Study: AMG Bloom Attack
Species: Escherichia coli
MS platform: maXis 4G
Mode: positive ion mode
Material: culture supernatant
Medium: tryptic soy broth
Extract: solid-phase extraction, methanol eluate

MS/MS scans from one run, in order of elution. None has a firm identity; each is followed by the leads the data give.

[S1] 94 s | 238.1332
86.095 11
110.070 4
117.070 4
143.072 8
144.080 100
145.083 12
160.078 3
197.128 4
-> Ranked ion formulas (unconfirmed): C15H16N3+, score 0.73. If right, neutral C15H15N3, [M+H]+. If C15H16N3+: peaks explained: 144.080 C10H10N+, 117.070 C9H9+, 110.070 C5H8N3+.

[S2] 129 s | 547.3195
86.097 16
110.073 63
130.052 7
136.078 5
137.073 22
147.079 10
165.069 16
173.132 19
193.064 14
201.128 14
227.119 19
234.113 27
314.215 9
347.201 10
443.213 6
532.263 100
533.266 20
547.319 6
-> Low-mass fragments fit 173.132 C13H17+, 86.097 C5H12N+.

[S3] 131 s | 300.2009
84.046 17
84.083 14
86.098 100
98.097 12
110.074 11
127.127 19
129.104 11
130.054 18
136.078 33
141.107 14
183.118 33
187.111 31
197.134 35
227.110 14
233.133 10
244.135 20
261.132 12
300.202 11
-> Best ion formula, uncertain: C13H26N5O3+. The call may need more than this one scan. Some main peaks are unassigned, so the spectrum may be mixed.

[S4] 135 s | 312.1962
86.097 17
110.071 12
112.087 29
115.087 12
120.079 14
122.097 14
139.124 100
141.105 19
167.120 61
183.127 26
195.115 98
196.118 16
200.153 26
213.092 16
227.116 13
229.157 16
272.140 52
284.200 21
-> Mass differences fit CO to 284.200. Low-mass fragments fit 122.097 C8H12N+, 86.097 C5H12N+.

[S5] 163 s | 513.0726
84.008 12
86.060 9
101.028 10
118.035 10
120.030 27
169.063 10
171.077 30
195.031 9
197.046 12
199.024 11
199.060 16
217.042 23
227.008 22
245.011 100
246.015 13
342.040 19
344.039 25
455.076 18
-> Low-mass fragments fit 86.060 C4H8NO+, 84.008 C3H2NO2+.

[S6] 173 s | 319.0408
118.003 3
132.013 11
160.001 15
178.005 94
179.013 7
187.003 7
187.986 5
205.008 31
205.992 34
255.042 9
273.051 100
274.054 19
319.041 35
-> Unassigned.

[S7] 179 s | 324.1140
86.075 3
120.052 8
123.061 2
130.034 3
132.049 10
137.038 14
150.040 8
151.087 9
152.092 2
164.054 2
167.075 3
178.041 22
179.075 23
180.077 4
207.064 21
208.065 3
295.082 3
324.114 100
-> Not annotated.

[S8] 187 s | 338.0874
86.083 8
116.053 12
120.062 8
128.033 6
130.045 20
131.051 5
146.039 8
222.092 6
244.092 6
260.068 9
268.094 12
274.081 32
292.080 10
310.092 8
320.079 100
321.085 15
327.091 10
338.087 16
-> Ranked ion formulas (unconfirmed): C10H21NNaO8S+, score 0.25.

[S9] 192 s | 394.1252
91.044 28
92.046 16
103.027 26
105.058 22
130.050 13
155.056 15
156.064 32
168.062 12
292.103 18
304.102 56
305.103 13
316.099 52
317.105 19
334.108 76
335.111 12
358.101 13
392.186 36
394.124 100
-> Mass differences fit 2 H2O to 358.101. Ranked ion formulas (unconfirmed): C14H24N3O8S+, score 0.09.

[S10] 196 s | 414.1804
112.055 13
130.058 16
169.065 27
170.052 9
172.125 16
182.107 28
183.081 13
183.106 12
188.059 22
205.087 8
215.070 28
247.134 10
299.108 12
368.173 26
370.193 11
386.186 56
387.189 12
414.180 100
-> Mass differences fit CH2O2 to 368.173.

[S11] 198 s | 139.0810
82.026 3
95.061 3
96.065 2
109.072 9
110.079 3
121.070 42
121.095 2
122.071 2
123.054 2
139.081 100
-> Mass differences fit H2O to 121.070.

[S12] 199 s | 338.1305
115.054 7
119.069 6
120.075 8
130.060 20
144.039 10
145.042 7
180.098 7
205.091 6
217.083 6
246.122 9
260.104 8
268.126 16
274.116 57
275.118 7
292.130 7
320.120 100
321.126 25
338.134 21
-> Mass differences fit H2O to 320.120. Low-mass fragments fit 119.069 C5H11O3+, 115.054 C9H7+.

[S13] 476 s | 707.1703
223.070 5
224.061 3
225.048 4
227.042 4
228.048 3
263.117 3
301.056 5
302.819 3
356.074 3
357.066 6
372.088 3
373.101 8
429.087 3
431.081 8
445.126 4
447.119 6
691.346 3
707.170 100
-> Not annotated.

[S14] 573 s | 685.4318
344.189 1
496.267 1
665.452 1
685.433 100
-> Likely Tris(2,4-di-tert-butylphenyl)phosphate, CC(C)(C)c1ccc(OP(=O)(Oc2ccc(C(C)(C)C)cc2C(C)(C)C)Oc2ccc(C(C)(C)C)cc2C(C)(C)C)c(C(C)(C)C)c1 (C42H63O4P, [M+Na]+). Another ion of the same compound would help confirm this. Estimated probability 0.71.

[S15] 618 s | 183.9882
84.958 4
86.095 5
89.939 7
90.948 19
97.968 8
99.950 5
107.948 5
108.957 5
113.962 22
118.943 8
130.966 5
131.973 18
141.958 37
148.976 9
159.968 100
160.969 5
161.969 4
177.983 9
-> Likely inorganic or metal-containing ion. Estimated probability 0.80.
